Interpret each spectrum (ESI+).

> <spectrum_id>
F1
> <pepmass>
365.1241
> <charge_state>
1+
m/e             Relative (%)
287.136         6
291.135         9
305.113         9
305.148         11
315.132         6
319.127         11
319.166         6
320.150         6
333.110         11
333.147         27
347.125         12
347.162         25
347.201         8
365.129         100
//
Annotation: Tentative composition C18H21O8+. A better scan would help confirm this. Retention 235 s.

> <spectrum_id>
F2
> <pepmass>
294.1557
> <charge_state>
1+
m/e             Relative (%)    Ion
100.075         7               C5H10NO+
124.075         6               C7H10NO+
148.075         7               C9H10NO+
166.086         6               C9H12NO2+
208.096         7               C11H14NO3+ loss of CH10O4
226.107         19              C11H16NO4+ loss of CH8O3
230.101         9               C10H16NO5+ loss of C2H8O2
244.117         34              C11H18NO5+ loss of CH6O2
248.093         10
258.133         20              C12H20NO5+ loss of 2 H2O
262.106         6
262.127         100             C11H20NO6+ loss of CH4O
276.088         10
276.144         68              C12H22NO6+ loss of H2O
//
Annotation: Tentative composition C12H24NO7+. A better scan would help confirm this. Estimated probability 0.59. Retention 52 s.

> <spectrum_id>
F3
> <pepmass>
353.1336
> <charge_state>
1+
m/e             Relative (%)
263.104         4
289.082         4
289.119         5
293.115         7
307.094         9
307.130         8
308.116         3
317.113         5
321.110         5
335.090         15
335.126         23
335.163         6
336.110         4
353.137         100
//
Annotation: Mass differences fit 2 H2O to 317.113. Retention 56 s.

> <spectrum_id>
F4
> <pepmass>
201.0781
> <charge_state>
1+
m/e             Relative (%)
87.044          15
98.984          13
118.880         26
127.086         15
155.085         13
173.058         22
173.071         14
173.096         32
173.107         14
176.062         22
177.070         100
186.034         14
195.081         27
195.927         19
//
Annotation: Small ions: 155.085 C12H11+, 127.086 C6H11N2O+. Retention 36 s.

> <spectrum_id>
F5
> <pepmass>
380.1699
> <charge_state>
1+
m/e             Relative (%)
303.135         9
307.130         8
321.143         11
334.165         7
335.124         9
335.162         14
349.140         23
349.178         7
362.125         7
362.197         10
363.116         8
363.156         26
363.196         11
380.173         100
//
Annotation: Mass differences fit CH2O2 to 334.165. Retention 204 s.

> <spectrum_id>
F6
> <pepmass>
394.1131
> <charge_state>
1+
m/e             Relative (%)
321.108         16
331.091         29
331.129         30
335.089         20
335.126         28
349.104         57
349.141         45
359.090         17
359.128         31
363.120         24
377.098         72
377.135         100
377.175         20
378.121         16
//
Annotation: Not annotated. Retention 65 s.

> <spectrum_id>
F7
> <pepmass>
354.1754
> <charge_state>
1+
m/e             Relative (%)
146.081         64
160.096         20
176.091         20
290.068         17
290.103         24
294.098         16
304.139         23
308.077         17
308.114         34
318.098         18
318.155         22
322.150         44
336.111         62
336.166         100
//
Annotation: Small ions: 160.096 C7H14NO3+, 146.081 C6H12NO3+. Retention 53 s.

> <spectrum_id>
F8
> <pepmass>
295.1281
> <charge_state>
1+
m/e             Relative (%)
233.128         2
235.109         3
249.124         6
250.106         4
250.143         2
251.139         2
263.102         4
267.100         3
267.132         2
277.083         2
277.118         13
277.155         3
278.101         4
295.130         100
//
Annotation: Mass differences fit NH3 to 278.101, CO to 267.132, CH4O to 263.102, CH3NO to 250.106. Retention 143 s.

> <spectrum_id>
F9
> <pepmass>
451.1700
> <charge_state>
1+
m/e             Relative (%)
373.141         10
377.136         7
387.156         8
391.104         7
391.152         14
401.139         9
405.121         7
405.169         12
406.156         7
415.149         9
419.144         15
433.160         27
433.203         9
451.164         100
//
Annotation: Mass differences fit CH4O to 419.144, 2 H2O to 415.149. Ranked ion formulas (unconfirmed): C24H28NaO7+ (50% of fragment height). Retention 190 s.

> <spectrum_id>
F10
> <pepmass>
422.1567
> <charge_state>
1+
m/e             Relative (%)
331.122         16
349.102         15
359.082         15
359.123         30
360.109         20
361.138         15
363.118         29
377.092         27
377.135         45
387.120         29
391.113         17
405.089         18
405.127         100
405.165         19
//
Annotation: Mass differences fit CH5N to 391.113, H2O + NH3 to 387.120, CH3NO to 377.135. Ranked ion formulas (unconfirmed): C20H28N3O3S2+ (59% of fragment height); C22H25NNaO6+ (53% of fragment height). Retention 99 s.

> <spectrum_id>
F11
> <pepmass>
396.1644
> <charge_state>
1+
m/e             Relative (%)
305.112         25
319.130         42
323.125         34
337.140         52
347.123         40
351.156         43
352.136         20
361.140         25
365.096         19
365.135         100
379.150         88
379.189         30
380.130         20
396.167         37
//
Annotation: No confident match or formula. Retention 211 s.

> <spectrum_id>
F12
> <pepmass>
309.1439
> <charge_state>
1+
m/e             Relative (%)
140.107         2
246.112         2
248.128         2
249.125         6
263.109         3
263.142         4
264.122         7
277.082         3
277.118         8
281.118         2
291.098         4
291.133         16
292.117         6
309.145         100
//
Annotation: Mass differences fit NH3 to 292.117, H2O to 291.133, CH4O to 277.118, CH3NO to 264.122. Ranked ion formulas (unconfirmed): C15H21N2O5+ (51% of fragment height). If right, neutral C15H20N2O5, [M+H]+. Under C15H21N2O5+: assigned ions: 292.117 C15H18NO5+, 291.133 C15H19N2O4+, 277.118 C14H17N2O4+, 264.122 C14H18NO4+, 248.128 C14H18NO3+, 246.112 C14H16NO3+, 140.107 C8H14NO+. Retention 186 s.

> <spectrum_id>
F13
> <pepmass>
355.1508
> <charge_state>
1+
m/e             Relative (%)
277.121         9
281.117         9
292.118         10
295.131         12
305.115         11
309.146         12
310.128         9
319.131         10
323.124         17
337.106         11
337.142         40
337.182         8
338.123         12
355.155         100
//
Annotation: Mass differences fit NH3 to 338.123, CH4O to 323.124, CH3NO to 310.128, CH2O2 to 309.146. Ranked ion formulas (unconfirmed): C15H24N4O4P+ (64% of fragment height). Retention 169 s.

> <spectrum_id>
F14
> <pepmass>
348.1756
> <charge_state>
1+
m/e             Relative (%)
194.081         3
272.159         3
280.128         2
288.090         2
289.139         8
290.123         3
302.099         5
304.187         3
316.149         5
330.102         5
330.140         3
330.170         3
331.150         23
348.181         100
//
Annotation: Mass differences fit CH4O to 316.149. Ranked ion formulas (unconfirmed): C15H30N3O2S2+ (45% of fragment height). Retention 52 s.

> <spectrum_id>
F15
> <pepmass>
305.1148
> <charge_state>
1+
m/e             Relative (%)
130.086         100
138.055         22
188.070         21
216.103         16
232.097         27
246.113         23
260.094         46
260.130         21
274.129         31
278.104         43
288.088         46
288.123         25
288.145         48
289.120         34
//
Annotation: Mass differences fit NH3 to 288.088, HCN to 278.104, CH3NO to 260.094. Small ions: 138.055 C7H8NO2+, 130.086 C6H12NO2+. Retention 58 s.

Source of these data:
Source given for the study: environmental samples
Instrument: Q Exactive
Study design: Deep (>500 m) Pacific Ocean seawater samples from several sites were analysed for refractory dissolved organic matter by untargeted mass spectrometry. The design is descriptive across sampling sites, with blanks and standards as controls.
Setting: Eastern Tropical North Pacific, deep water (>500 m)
Material: deep seawater dissolved organic matter
Study: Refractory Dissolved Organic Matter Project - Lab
Tags: dissolved organic matter
